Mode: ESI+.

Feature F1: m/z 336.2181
85.0283 100 C4H5O2+, 105.0703 14 C8H9+, 119.0855 11 C9H11+, 131.0867 8, 133.1010 9 C10H13+, 142.0780 7, 144.1019 11 C7H14NO2+ (loss of C12H16O2), 147.1176 17 C11H15+ (loss of C8H15NO4), 157.0516 6, 157.1023 16 C12H13+ (loss of C7H17NO4)
158.9292 6, 175.1120 33 C12H15O+ (loss of C7H15NO3), 214.9183 6, 232.9307 12, 250.9401 18, 258.9654 7, 277.1447 16 C16H21O4+ (loss of C3H9N), 336.2185 29 precursor
Interpretation: C19H30NO4+; most likely C19H29NO4 as [M+H]+. No structure assigned. Class: Fatty Acyls. (p = 0.72). Retention 256 s.

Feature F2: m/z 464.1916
105.0704 20 C8H9+, 119.0855 23 C9H11+, 121.1008 19 C9H13+, 147.1168 34 C11H15+, 149.1338 19, 159.1190 19, 175.1493 27 C13H19+, 187.1503 22, 201.0555 100 C12H9O3+, 202.0592 25
203.0700 49 C12H11O3+, 215.1425 25 C15H19O+, 233.1548 23 C15H21O2+, 273.1475 33 C17H21O3+ (loss of C6H9NO6), 287.1258 27, 288.1615 56, 291.1588 19 C17H23O4+ (loss of C6H7NO5), 292.1899 82 C17H26NO3+ (loss of C6H4O6)
Interpretation: C23H30NO9+; most likely C23H29NO9 as [M+H]+. No structure assigned. This scan alone may not settle the call. (p = 0.74). Retention 236 s.
Ranked candidates for C23H29NO9 [M+H]+: COc1cc(C=CC=CC(=O)N2CCCCC2)ccc1OC1OC(C(=O)O)C(O)C(O)C1O (in silico) 16%; other 84%

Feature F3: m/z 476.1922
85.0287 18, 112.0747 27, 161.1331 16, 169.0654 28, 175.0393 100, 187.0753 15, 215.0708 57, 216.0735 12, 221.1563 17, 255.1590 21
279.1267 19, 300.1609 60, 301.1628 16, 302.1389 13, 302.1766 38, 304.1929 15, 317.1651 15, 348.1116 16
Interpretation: Low-mass fragments fit 161.1331 C12H17+, 85.0287 C4H5O2+. Retention 257 s.

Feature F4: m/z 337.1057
85.0277 7 C4H5O2+, 91.0555 5, 117.0713 5, 119.0851 100 C9H11+, 120.0879 12, 133.1017 5 C10H13+, 157.1025 5, 158.9289 5, 162.0228 6, 194.9483 5
204.9367 5, 214.9175 9, 222.9490 5, 232.9289 11, 250.9400 23, 258.9632 12, 276.9771 5, 337.1061 10 precursor
Interpretation: Likely Diethylene glycol dibenzoate, O=C(OCCOCCOC(=O)c1ccccc1)c1ccccc1 (C18H18O5, [M+Na]+). Another ion of the same compound would help confirm this. (p = 0.77). Retention 264 s.

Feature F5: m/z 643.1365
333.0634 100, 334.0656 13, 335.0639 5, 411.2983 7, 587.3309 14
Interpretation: Ion formula probably C24H28N8NaO8S2+. This scan alone may not settle the call. (p = 0.75). Retention 234 s.

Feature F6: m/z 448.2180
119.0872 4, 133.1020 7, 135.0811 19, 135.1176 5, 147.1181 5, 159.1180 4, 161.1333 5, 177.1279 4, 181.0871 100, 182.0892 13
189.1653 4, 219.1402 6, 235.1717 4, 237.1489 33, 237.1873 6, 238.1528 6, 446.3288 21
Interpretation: Low-mass fragments fit 161.1333 C12H17+, 135.1176 C10H15+, 135.0811 C9H11O+, 133.1020 C10H13+. Retention 255 s.

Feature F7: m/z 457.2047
281.1733 100 C14H26NaO4+ (loss of C6H8O6), 282.1759 17, 457.2058 13 precursor
Interpretation: C20H34NaO10+; most likely C20H34O10 as [M+Na]+. No structure assigned. Another ion of the same compound would help confirm this. (p = 0.85). Retention 241 s.

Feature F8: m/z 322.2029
85.0278 17 C4H5O2+, 105.0736 4, 114.0670 6, 117.0686 5, 119.0856 100 C9H11+, 120.0878 6, 123.0826 5, 135.0825 6, 143.0869 4, 150.0922 5 C9H12NO+ (loss of C9H16O3)
171.0423 9, 203.0715 20, 204.0735 7, 322.2045 7 precursor
Interpretation: Ion formula probably C18H28NO4+. (p = 0.74). Retention 235 s.

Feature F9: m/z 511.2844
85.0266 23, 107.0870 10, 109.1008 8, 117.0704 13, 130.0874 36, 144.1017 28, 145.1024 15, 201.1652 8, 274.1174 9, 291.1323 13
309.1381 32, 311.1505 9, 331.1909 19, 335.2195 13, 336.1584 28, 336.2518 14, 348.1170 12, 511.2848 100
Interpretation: Low-mass fragments fit 117.0704 C9H9+, 109.1008 C8H13+. Retention 262 s.

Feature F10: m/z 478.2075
86.0966 8 C5H12N+, 112.0752 10 C6H10NO+, 123.0448 7 C7H7O2+, 179.1303 6, 182.1552 7, 194.1554 4, 215.0712 8 C13H11O3+, 300.1614 10, 302.1758 100 C18H24NO3+ (loss of C6H8O6), 303.1793 21
304.1909 39 C18H26NO3+ (loss of C6H6O6), 305.1944 6
Interpretation: Ion formula probably C24H32NO9+. (p = 0.79). Retention 262 s.

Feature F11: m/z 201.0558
105.0706 6, 114.1282 11, 115.0536 100 C9H7+ (loss of C3H2O3), 116.0583 8, 143.0489 27 C10H7O+ (loss of C2H2O2), 171.0463 10, 176.9822 9, 201.0557 9 precursor
Interpretation: The ion is C12H9O3+. This scan alone may not settle the call. (p = 0.93). Retention 249 s.
Ranked candidates: Piperic Acid, O=C(O)C=CC=Cc1ccc2c(c1)OCO2 as [M+H-H2O]+ 30%; benzo[f][1,3]benzodioxole-4-carbaldehyde, O=Cc1c2c(cc3ccccc13)OCO2 as [M+H]+ 4%; other 66%

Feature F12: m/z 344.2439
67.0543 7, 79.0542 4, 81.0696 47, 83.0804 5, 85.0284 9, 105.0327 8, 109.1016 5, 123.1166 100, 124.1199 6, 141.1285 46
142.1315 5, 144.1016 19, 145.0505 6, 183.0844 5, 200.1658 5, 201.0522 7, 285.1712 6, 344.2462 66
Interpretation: Low-mass fragments fit 123.1166 C9H15+, 109.1016 C8H13+, 85.0284 C4H5O2+, 81.0696 C6H9+, 67.0543 C5H7+. Retention 258 s.

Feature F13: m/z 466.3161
135.1163 18 C10H15+, 148.0040 14, 158.0820 21 C7H12NO3+, 161.1314 22, 199.1477 17 C15H19+, 209.1339 20, 213.1636 28 C16H21+, 227.1426 19 C16H19O+, 288.1594 14, 291.1584 20 C17H23O4+ (loss of C9H21NO2)
292.1931 17, 309.2603 14, 319.2423 41 C24H31+ (loss of C2H13NO6), 337.2546 78 C24H33O+ (loss of C2H11NO5), 338.2577 15, 412.2853 100 C26H38NO3+ (loss of 3 H2O), 413.2913 35, 430.2990 22
Interpretation: Likely glycocholic acid, CC(CCC(=O)NCC(=O)O)C1CCC2C3C(O)CC4CC(O)CCC4(C)C3CC(O)C12C (C26H43NO6, [M+H]+). Class: Steroids and steroid derivatives. (p = 0.82). Retention 252 s.
Ranked candidates for C26H43NO6 [M+H]+: glycocholic acid, CC(CCC(=O)NCC(=O)O)C1CCC2C3C(O)CC4CC(O)CCC4(C)C3CC(O)C12C 82%; other 18%

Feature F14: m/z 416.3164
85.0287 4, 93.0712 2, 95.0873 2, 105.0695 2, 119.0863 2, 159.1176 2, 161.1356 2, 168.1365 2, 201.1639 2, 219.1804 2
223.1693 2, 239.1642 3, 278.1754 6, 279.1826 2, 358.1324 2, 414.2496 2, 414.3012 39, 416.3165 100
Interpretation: Ion formula probably C26H42NO3+. Retention 239 s.

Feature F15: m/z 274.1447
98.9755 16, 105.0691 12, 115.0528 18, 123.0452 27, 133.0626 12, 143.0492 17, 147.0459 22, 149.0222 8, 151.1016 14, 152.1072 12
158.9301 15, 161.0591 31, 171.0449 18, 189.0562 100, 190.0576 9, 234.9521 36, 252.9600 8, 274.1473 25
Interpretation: Ion formula probably C16H20NO3+. This scan alone may not settle the call. Retention 245 s.

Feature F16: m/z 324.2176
79.0536 6 C6H7+, 85.0283 33 C4H5O2+, 91.0548 7 C7H7+, 93.0693 9 C7H9+, 105.0704 5 C8H9+, 107.0854 6 C8H11+, 119.0855 42 C9H11+, 120.0876 8, 121.1011 100 C9H13+, 122.1066 7
133.1030 6, 135.1168 8 C10H15+ (loss of C8H15NO4), 144.1021 10 C7H14NO2+ (loss of C11H16O2), 145.1012 14 C11H13+ (loss of C7H17NO4), 163.1117 9 C11H15O+ (loss of C7H15NO3), 171.0676 9, 201.0539 5, 324.2174 38 precursor
Interpretation: C18H30NO4+; most likely C18H29NO4 as [M+H]+. No structure assigned. (p = 0.75). Retention 250 s.

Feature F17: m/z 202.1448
84.9591 6, 104.0610 5, 114.1276 100 C7H16N+ (loss of C3H4O3), 115.0537 58, 115.1326 4, 116.0557 7, 143.0488 15, 160.1293 5, 171.0444 6, 176.9810 8
Interpretation: Likely N-Acetylaminooctanoic acid, CCCCCCC(NC(C)=O)C(=O)O (C10H19NO3, [M+H]+). Class: Carboxylic acids and derivatives. (p = 0.72). Retention 247 s.
Ranked candidates for C10H19NO3 [M+H]+: N-Acetylaminooctanoic acid, CCCCCCC(NC(C)=O)C(=O)O 72%; other 28%

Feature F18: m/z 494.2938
141.0196 9, 181.0886 12, 189.0144 14, 235.0437 8 C12H11O3S+, 249.1854 19 C16H25O2+, 269.1918 13, 285.1855 12 C19H25O2+, 287.2030 100 C16H31O2S+, 311.1556 8, 317.1367 15
320.1317 13 C17H22NO3S+ (loss of C10H22O2), 322.1409 11, 348.1107 10, 396.3302 31, 397.3315 10, 414.3373 61 C27H44NO2+ (loss of SO3), 415.3427 17, 494.2935 12 precursor
Interpretation: C27H44NO5S+; most likely C27H43NO5S as [M+H]+. No structure assigned. This scan alone may not settle the call. (p = 0.73). Retention 253 s.

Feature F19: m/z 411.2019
83.0485 100 C5H7O+, 95.0842 9, 107.0861 7 C8H11+, 109.1017 13 C8H13+, 113.0241 11 C5H5O3+, 119.0861 35 C9H11+, 123.1173 7 C9H15+, 137.1323 8 C10H17+, 141.0187 15 C6H5O4+, 179.1804 8 C13H23+
199.0223 9, 199.1474 6 C15H19+, 217.1597 67 C15H21O+ (loss of C6H10O7), 218.1625 11, 235.1310 8, 235.1702 7 C15H23O2+ (loss of C6H8O6), 237.1444 8, 409.2251 8
Interpretation: Ion formula probably C21H31O8+. (p = 0.80). Retention 233 s.

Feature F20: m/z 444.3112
98.0954 1, 105.0685 1, 119.0857 2 C9H11+, 121.1028 1, 141.0201 1, 145.1012 1 C11H13+, 149.0603 13 C9H9O2+, 150.0637 1, 159.1176 1 C12H15+, 163.0762 3 C10H11O2+
175.0746 1 C11H11O2+, 187.1489 1 C14H19+, 219.1755 1 C15H23O+, 231.1403 1, 233.1544 1 C15H21O2+, 371.2811 1, 372.2874 1, 444.3112 100 precursor
Interpretation: Ion formula probably C27H42NO4+. This scan alone may not settle the call. (p = 0.72). Retention 245 s.

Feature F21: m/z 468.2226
86.0959 20 C5H12N+, 168.1396 8, 204.0738 8, 205.0774 10, 207.1034 10, 213.1575 7, 237.1845 8 C15H25O2+, 273.1476 9 C17H21O3+ (loss of C6H13NO6), 275.1317 11, 289.1638 17 C14H25O6+ (loss of C9H9NO3)
290.1749 11 C17H24NO3+ (loss of C6H10O6), 292.1917 100 C17H26NO3+ (loss of C6H8O6), 293.1912 19 C21H25O+ (loss of C2H9NO8), 295.1894 8 C17H27O4+ (loss of C6H7NO5), 313.1331 15, 331.1424 8, 337.2525 13, 412.2867 19
Interpretation: C23H34NO9+; most likely C23H33NO9 as [M+H]+. No structure assigned. (p = 0.83). Retention 237 s.
Ranked candidates for C23H33NO9 [M+H]+: COc1cc(CCCCC(=O)N2CCCCC2)ccc1OC1OC(C(=O)O)C(O)C(O)C1O (in silico) 21%; other 79%

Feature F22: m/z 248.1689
69.0696 25 C5H9+ (loss of C7H17NO2S), 79.0542 15 C6H7+ (loss of C6H19NO2S), 81.0689 10, 83.0485 8 C5H7O+ (loss of C7H19NOS), 83.0854 20 C6H11+ (loss of C6H15NO2S), 91.0528 6, 93.0698 23 C7H9+ (loss of C5H17NO2S), 95.0847 19 C7H11+ (loss of C5H15NO2S), 97.0643 35 C6H9O+ (loss of C6H17NOS), 105.0711 7
107.0851 39 C8H11+ (loss of C4H15NO2S), 109.1012 18 C8H13+ (loss of C4H13NO2S), 111.0807 13 C7H11O+ (loss of C5H15NOS), 111.1165 14 C8H15+ (loss of C4H11NO2S), 135.1171 100 C10H15+ (loss of C2H11NO2S), 153.1277 52 C10H17O+ (loss of C2H9NOS), 171.1380 9 C10H19O2+ (loss of C2H7NS), 231.1412 6 C12H23O2S+ (loss of NH3)
Interpretation: The ion is C12H26NO2S+. This scan alone may not settle the call. (p = 0.91). Retention 262 s.

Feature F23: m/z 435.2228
95.0858 9 C7H11+, 99.0801 15 C6H11O+, 113.0959 29 C7H13O+, 121.1006 15 C9H13+, 135.0802 12 C9H11O+, 139.1119 48 C9H15O+, 141.0183 42 C6H5O4+, 149.0961 13 C10H13O+, 163.1480 14 C12H19+, 177.1646 10 C13H21+
181.0863 14 C10H13O3+, 187.1495 17, 195.1757 11, 205.1588 43 C14H21O+, 223.1703 100 C14H23O2+, 224.1732 19, 241.1801 10 C14H25O3+ (loss of C6H10O7), 296.1256 9
Interpretation: C20H35O10+; most likely C20H34O10 as [M+H]+. No structure assigned. Class: Fatty Acyls. (p = 0.90). Retention 240 s.

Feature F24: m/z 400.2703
81.0698 7 C6H9+, 85.0283 10 C4H5O2+, 93.0700 8 C7H9+, 95.0857 8 C7H11+, 97.0642 10 C6H9O+, 105.0698 10 C8H9+, 119.0856 10 C9H11+, 121.1014 50 C9H13+, 133.1024 17, 135.1166 10 C10H15+
144.1027 20 C7H14NO2+, 151.0399 15 C8H7O3+, 161.1337 78, 162.1367 11, 179.1446 12, 197.1543 21 C12H21O2+, 207.1021 8 C12H15O3+ (loss of C9H23NO3), 400.2707 100 precursor
Interpretation: The ion is C21H38NO6+. (p = 0.99). Retention 237 s.

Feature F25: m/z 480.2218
86.0955 9, 112.0753 7 C6H10NO+, 123.0441 14 C7H7O2+, 141.0180 5 C6H5O4+, 149.0589 7 C9H9O2+, 182.1534 12 C11H20NO+, 194.1552 8 C12H20NO+, 302.1757 100 C18H24NO3+ (loss of C6H10O6), 303.1782 15, 304.1907 67 C18H26NO3+ (loss of C6H8O6)
305.1930 18, 306.2067 18 C18H28NO3+ (loss of C6H6O6), 307.1891 7 C18H27O4+ (loss of C6H7NO5), 380.3304 67, 381.3362 19, 398.3414 26, 412.2807 5, 478.3001 23
Interpretation: Ion formula probably C24H34NO9+. This scan alone may not settle the call. (p = 0.70). Retention 263 s.

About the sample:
Source: Homo sapiens
Acquired on: impact
Preparation in this study: C18 reversed-phase UHPLC on a Bruker Maxis Impact, positive polarity LC-MS/MS. Solvent blanks, standard mixes and swab blanks run alongside samples.
Sample: method: C18 RP-UHPLC, positive mode, Bruker Maxis Impact; material: Urine; clinical group: type 1 diabetes
Project: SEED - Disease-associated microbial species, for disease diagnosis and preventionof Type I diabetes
